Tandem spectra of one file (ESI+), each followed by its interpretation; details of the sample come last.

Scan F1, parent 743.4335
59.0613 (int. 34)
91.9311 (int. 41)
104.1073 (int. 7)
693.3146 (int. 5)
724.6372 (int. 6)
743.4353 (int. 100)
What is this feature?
The ion is C37H68KO12+. This ion alone may not settle the call. Retention time: 189 s.

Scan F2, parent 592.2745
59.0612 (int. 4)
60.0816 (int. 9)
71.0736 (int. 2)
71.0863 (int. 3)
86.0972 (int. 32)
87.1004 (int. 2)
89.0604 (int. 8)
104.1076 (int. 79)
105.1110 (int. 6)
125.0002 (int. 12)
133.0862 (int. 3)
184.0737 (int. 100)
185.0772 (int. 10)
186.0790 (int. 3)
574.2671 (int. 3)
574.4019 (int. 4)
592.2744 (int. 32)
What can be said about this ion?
Small ions: 104.1076 C5H14NO+, 89.0604 C4H9O2+, 86.0972 C5H12N+, 60.0816 C3H10N+. Commonly read as 104.1076 (choline), though other structures fit. No confident formula. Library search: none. Retention time: 189 s.

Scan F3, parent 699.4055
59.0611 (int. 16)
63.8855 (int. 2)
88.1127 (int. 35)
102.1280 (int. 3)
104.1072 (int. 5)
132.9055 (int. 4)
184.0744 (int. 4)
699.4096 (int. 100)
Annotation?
Tentative composition C35H64KO11+. This ion alone may not settle the call. Retention time: 190 s.

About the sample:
Organism: Homo sapiens
Acquired on: Q-Exactive
Preparation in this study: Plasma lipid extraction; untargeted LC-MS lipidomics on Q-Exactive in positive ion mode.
Method: positive mode LC-MS, Q-Exactive
Clinical group: normal control
Material: plasma
Study: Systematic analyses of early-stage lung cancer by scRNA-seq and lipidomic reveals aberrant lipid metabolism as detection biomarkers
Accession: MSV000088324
